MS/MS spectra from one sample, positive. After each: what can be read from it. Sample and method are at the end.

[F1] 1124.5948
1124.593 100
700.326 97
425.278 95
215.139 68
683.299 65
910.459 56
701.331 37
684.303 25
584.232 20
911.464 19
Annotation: No confident match or formula. Retention 3.8 min.

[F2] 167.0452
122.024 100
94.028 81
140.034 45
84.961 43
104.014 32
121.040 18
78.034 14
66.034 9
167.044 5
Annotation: Likely 6-carbamoylpyridine-2-carboxylic acid, NC(=O)c1cccc(C(=O)O)n1 (C7H6N2O3, [M+H]+). Class: Pyridines and derivatives. Estimated probability 0.77. Retention 1.0 min.
Candidates for C7H6N2O3 [M+H]+, with the chance of each: 6-carbamoylpyridine-2-carboxylic acid, NC(=O)c1cccc(C(=O)O)n1 (77%); none of these (23%)
Peak assignments: 66.034 C4H4N+ loss of C3H3NO3; 78.034 C5H4N+ loss of C2H3NO3; 94.028 C5H4NO+ loss of C2H3NO2; 121.040 C6H5N2O+ loss of CH2O2; 122.024 C6H4NO2+ loss of CH3NO; 140.034 C6H6NO3+ loss of HCN; 167.044 precursor

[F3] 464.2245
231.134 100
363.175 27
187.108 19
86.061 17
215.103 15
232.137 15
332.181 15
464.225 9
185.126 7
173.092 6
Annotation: Precursor loses C5H8O4 to 332.181. Low-mass fragments fit 173.092 C7H13N2O3+, 86.061 C4H8NO+. Retention 0.6 min.

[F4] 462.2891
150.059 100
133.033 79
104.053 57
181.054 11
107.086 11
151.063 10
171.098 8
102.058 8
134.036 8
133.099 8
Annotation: Best ion formula, uncertain: C23H44NO6S+. Estimated probability 0.52. Retention 3.9 min.
Peak assignments: 104.053 C4H10NS+; 107.086 C8H11+; 133.033 C5H9O2S+; 150.059 C5H12NO2S+; 181.054 C6H13O4S+

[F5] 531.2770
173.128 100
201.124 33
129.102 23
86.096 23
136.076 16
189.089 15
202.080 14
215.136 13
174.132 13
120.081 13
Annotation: Best ion formula, uncertain: C25H40N4NaO7+. This ion alone may not settle the call. Estimated probability 0.63. Retention 3.2 min.
Peak assignments: 86.096 C5H12N+; 120.081 C8H10N+; 129.102 C6H13N2O+; 136.076 C8H10NO+; 173.128 C8H17N2O2+; 189.089 C10H14NaO2+; 201.124 C9H17N2O3+; 202.080 C5H13N3NaO4+; 215.136 C8H20N2NaO3+

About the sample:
Organism: Acinonyx jubatus
Instrument: maXis
Material: feces
Health: healthy
Project: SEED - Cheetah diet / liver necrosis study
